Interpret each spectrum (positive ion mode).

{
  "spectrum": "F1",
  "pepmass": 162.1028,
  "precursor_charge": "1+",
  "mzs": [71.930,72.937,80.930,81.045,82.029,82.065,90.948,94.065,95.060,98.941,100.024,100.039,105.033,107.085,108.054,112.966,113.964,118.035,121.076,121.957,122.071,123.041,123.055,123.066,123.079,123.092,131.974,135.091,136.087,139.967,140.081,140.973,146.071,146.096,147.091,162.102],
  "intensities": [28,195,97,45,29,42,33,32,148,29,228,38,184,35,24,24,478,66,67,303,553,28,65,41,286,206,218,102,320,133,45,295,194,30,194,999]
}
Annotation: Tentative composition C9H12N3+. RT 8.7 min.

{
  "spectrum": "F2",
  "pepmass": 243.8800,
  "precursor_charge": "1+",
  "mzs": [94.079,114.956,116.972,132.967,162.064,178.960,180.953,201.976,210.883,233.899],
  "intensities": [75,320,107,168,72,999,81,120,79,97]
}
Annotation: Reads as inorganic or metal-containing ion. Confidence 0.80. RT 8.6 min.

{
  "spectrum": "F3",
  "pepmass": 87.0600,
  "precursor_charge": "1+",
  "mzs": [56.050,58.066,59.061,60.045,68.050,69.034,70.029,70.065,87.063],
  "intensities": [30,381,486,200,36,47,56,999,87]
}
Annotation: Not annotated. RT 11.8 min.

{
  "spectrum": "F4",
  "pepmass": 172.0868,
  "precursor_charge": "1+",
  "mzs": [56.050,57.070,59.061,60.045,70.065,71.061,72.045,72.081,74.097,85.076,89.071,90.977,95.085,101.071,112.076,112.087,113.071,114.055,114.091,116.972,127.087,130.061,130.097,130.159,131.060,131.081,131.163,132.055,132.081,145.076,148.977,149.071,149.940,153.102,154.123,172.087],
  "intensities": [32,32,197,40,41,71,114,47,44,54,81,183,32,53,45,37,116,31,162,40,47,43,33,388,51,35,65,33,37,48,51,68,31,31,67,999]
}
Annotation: Mass differences fit HCN to 145.076. RT 11.8 min.

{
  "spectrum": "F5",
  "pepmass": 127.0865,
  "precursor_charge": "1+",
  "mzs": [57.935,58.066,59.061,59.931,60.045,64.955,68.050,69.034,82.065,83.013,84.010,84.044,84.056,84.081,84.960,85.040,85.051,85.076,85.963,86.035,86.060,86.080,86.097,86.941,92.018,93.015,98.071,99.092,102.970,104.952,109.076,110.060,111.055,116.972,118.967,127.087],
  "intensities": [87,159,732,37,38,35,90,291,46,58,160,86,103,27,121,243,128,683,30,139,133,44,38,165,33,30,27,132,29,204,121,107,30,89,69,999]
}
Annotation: [M+H]+ of C6H10N2O; best candidate, uncertain: 2,4-dimethyl-4,5-dihydro-1H-pyrimidin-6-one, CC1=NC(C)CC(=O)N1. Confidence 0.61. RT 11.9 min.
Fragment ions: 58.066 = C3H8N+ (C3H3NO lost); 59.061 = C2H7N2+ (C4H4O lost); 60.045 = C2H6NO+ (C4H5N lost); 68.050 = C4H6N+ (C2H5NO lost); 69.034 = C4H5O+ (C2H6N2 lost); 82.065 = C5H8N+ (CH3NO lost); 84.044 = C4H6NO+ (C2H5N lost); 85.040 = C3H5N2O+ (C3H6 lost); 85.076 = C4H9N2+ (C2H2O lost); 86.060 = C4H8NO+ (C2H3N lost); 99.092 = C5H11N2+ (CO lost); 109.076 = C6H9N2+ (H2O lost); 110.060 = C6H8NO+ (NH3 lost); 111.055 = C5H7N2O+ (CH4 lost); 127.087 = precursor
Structure candidates for C6H10N2O [M+H]+, most likely first: 2,4-dimethyl-4,5-dihydro-1H-pyrimidin-6-one, CC1=NC(C)CC(=O)N1: 0.61; 2-methyl-1,4,5,6-tetrahydro-1,3-diazepin-7-one, CC1=NCCCC(=O)N1: 0.04; none of these: 0.35

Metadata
Source given for the study: food fermentation metagenome
Acquired on: Q Exactive
Study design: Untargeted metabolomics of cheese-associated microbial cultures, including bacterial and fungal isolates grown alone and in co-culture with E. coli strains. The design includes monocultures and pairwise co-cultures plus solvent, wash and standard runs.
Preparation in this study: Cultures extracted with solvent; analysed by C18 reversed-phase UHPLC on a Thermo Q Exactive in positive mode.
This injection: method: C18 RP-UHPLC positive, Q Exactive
Project: cheese cultures - Jan 2018
